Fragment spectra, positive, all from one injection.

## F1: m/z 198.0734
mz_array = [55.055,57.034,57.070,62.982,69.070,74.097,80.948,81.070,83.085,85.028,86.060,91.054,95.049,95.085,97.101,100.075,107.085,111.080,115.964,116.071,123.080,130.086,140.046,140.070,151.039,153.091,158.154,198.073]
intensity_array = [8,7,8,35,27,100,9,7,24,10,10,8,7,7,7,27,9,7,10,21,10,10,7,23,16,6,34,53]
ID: By mass alone: 116.071 C5H10NO2+, 86.060 C4H8NO+, 85.028 C4H5O2+, 74.097 C4H12N+, 69.070 C5H9+, 57.070 C4H9+, 57.034 C3H5O+, 55.055 C4H7+. RT 4.9 min.

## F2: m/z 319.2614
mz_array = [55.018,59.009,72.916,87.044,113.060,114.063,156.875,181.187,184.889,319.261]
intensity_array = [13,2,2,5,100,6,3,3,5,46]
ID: Ion formula probably C21H35O2+. This scan alone may not settle the call. (p = 0.75). RT 4.9 min.
Peaks:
55.018 C3H3O+
87.044 C4H7O2+
113.060 C6H9O2+
319.261 precursor

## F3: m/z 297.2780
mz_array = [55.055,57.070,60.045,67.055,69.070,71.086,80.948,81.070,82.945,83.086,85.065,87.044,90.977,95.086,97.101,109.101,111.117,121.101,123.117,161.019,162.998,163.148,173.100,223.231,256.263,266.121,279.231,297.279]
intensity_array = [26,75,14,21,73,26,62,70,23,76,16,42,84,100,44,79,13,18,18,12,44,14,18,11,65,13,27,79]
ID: Ion C19H37O2+, likely [M+H]+ of C19H36O2; structure open. (p = 0.73). RT 4.9 min.
Peaks:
55.055 C4H7+
57.070 C4H9+
67.055 C5H7+
69.070 C5H9+
71.086 C5H11+
81.070 C6H9+
83.086 C6H11+
85.065 C5H9O+
87.044 C4H7O2+
95.086 C7H11+
97.101 C7H13+
109.101 C8H13+
111.117 C8H15+
121.101 C9H13+
123.117 C9H15+
163.148 C12H19+
297.279 precursor

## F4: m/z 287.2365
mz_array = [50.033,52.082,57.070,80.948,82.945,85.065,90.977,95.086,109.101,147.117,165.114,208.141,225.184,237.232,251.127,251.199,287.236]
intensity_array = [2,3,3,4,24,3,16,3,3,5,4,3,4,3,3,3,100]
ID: Ion formula probably C20H31O+. This scan alone may not settle the call. RT 4.9 min.

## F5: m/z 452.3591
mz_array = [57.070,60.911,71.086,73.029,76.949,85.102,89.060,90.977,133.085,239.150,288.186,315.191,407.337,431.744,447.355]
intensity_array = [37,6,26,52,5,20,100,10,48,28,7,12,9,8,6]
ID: Ion C23H50NO7+, likely [M+NH4]+ of C23H46O7; structure open. Likely class: Carboxylic acids and derivatives. (p = 0.86). RT 4.9 min.
Peaks:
57.070 C4H9+
71.086 C5H11+
73.029 C3H5O2+
85.102 C6H13+
89.060 C4H9O2+
133.085 C6H13O3+
239.150 C10H23O6+
407.337 C22H47O6+
Chance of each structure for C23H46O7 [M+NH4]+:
CCCCCCCCCCCCOCCOCCOCCOCCOCCOC=O (in silico) (0.09)
C=CCCCCCCCCCOCCOCCOCCOCCOCCOCCO (0.07)
something else (0.84)

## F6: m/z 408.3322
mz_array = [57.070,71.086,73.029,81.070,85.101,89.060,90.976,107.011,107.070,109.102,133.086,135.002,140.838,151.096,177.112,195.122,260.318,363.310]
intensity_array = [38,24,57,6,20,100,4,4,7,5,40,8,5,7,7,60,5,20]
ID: Tentatively 2-[2-[2-(2-dodecoxyethoxy)ethoxy]ethoxy]ethyl formate, CCCCCCCCCCCCOCCOCCOCCOCCOC=O or a related isomer (C21H42O6, [M+NH4]+). Likely class: Carboxylic acids and derivatives. (p = 0.70). RT 5.0 min.
Peaks:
57.070 C4H9+
71.086 C5H11+
73.029 C3H5O2+
81.070 C6H9+
85.101 C6H13+
107.070 C4H11O3+
109.102 C8H13+
151.096 C6H15O4+
195.122 C8H19O5+
363.310 C20H43O5+
Chance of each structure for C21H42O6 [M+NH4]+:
2-[2-[2-(2-dodecoxyethoxy)ethoxy]ethoxy]ethyl formate, CCCCCCCCCCCCOCCOCCOCCOCCOC=O (0.70)
something else (0.30)

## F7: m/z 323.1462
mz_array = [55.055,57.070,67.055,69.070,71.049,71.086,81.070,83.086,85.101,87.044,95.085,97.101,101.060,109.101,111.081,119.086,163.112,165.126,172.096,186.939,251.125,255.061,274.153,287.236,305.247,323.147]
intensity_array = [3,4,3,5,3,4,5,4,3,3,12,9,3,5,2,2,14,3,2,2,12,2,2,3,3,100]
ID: Ion formula probably C15H24NaO6+. (p = 0.60). RT 5.0 min.
Peaks:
55.055 C4H7+
57.070 C4H9+
67.055 C5H7+
69.070 C5H9+
71.049 C4H7O+
71.086 C5H11+
81.070 C6H9+
83.086 C6H11+
85.101 C6H13+
87.044 C4H7O2+
95.085 C7H11+
97.101 C7H13+
101.060 C5H9O2+
109.101 C8H13+
111.081 C7H11O+
119.086 C9H11+
163.112 C11H15O+
165.126 C9H18NaO+
251.125 C12H20NaO4+
323.147 precursor

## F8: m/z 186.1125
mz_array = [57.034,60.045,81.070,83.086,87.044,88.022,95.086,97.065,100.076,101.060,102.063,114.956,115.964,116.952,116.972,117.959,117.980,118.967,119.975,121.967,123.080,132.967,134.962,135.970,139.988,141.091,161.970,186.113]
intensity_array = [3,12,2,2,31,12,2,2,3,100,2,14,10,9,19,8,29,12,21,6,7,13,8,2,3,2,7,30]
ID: Ion formula probably C9H16NO3+. (p = 0.63). RT 5.0 min.
Peaks:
60.045 C2H6NO+
87.044 C4H7O2+
101.060 C5H9O2+
123.080 C8H11O+
186.113 precursor

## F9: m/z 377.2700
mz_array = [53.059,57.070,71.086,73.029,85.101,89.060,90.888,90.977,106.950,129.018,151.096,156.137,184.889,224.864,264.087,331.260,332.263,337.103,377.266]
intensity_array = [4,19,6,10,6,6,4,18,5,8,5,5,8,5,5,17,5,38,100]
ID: By mass alone: 89.060 C4H9O2+, 85.101 C6H13+, 73.029 C3H5O2+, 71.086 C5H11+, 57.070 C4H9+. RT 5.0 min.

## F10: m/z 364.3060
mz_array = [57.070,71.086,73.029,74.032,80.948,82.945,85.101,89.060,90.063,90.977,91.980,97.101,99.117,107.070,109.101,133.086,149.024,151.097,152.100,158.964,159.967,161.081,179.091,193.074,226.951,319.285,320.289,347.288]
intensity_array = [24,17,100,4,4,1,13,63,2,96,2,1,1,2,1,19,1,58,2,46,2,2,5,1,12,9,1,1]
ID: Tentatively 2-[2-(2-dodecoxyethoxy)ethoxy]ethyl formate, CCCCCCCCCCCCOCCOCCOCCOC=O or a related isomer (C19H38O5, [M+NH4]+). (p = 0.52). RT 5.0 min.
Peaks:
57.070 C4H9+
71.086 C5H11+
73.029 C3H5O2+
85.101 C6H13+
151.097 C6H15O4+
179.091 C7H15O5+
319.285 C18H39O4+
Chance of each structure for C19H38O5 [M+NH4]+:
2-[2-(2-dodecoxyethoxy)ethoxy]ethyl formate, CCCCCCCCCCCCOCCOCCOCCOC=O (0.52)
CCCCCCCCCCCOC=COCCOCCOCCO (in silico) (0.03)
something else (0.45)

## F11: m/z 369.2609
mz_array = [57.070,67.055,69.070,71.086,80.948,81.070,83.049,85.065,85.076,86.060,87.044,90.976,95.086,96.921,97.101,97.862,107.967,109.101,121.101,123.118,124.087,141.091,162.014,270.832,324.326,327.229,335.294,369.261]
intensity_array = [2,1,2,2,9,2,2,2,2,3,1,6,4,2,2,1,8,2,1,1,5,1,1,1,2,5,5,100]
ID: Composition C19H38NaO5+; not identified further. This ion alone may not settle the call. RT 5.0 min.

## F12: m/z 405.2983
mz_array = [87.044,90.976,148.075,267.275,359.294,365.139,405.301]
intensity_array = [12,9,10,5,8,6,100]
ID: Ion formula probably C25H41O4+. This scan alone may not settle the call. RT 5.0 min.

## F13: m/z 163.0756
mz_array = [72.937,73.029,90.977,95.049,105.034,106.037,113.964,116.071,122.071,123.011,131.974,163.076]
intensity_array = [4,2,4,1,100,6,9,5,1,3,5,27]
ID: Ion C10H11O2+, likely [M+H]+ of C10H10O2; structure open. This scan alone may not settle the call. (p = 0.75). RT 5.1 min.
Peaks:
105.034 C7H5O+
163.076 precursor
Chance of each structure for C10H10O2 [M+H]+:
Allyl benzoate, C=CCOC(=O)c1ccccc1 (0.28)
Benzoylacetone, CC(=O)CC(=O)c1ccccc1 (0.07)
1-(7-methoxycyclohepta-1,3,4,6-tetraen-1-yl)ethanone, COC1=CC=C=CC=C1C(C)=O (0.05)
something else (0.60)

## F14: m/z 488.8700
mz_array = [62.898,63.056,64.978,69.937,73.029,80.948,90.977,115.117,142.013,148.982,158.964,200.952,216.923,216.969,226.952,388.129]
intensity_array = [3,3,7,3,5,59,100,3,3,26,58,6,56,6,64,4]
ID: Reads as inorganic or metal-containing ion. (p = 0.80). RT 5.1 min.

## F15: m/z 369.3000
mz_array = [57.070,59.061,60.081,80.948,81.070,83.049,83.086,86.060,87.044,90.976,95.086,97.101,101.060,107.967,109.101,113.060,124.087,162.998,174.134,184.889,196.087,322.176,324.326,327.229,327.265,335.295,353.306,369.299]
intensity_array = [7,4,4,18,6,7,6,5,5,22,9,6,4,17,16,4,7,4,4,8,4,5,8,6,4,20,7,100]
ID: Ion formula probably C22H41O4+. This scan alone may not settle the call. RT 5.1 min.

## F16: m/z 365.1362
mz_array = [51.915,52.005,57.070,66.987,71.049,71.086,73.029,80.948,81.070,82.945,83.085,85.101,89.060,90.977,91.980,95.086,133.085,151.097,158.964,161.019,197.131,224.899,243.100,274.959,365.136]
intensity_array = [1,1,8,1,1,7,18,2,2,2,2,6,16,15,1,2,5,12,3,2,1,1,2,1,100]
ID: By mass alone: 95.086 C7H11+, 89.060 C4H9O2+, 85.101 C6H13+, 83.085 C6H11+, 81.070 C6H9+, 73.029 C3H5O2+, 71.086 C5H11+, 57.070 C4H9+. RT 5.1 min.

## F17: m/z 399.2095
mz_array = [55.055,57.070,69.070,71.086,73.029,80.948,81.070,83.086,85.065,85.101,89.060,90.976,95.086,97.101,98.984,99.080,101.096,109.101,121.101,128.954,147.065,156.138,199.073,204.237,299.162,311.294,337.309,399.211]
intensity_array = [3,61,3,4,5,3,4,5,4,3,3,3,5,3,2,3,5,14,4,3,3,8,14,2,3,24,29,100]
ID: By mass alone: 121.101 C9H13+, 109.101 C8H13+, 95.086 C7H11+, 83.086 C6H11+, 81.070 C6H9+, 73.029 C3H5O2+, 71.086 C5H11+, 57.070 C4H9+, 55.055 C4H7+. RT 5.1 min.

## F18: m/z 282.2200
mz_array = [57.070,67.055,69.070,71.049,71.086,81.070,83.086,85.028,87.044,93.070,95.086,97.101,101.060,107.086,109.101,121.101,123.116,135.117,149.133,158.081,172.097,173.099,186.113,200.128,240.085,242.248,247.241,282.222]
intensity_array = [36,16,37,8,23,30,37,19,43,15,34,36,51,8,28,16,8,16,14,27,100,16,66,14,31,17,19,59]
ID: By mass alone: 149.133 C11H17+, 135.117 C10H15+, 123.116 C9H15+, 121.101 C9H13+, 109.101 C8H13+, 107.086 C8H11+, 97.101 C7H13+, 95.086 C7H11+, 93.070 C7H9+, 83.086 C6H11+, 81.070 C6H9+, 71.086 C5H11+, 69.070 C5H9+, 67.055 C5H7+, 57.070 C4H9+. RT 5.1 min.

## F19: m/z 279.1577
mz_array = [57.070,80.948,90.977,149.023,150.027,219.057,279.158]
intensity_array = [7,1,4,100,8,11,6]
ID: Candidate ion formulas, none certain: C16H23O4+, score 0.09. By mass alone: 57.070 C4H9+. RT 5.1 min.

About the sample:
MS platform: Q Exactive
Run type: blank
Method: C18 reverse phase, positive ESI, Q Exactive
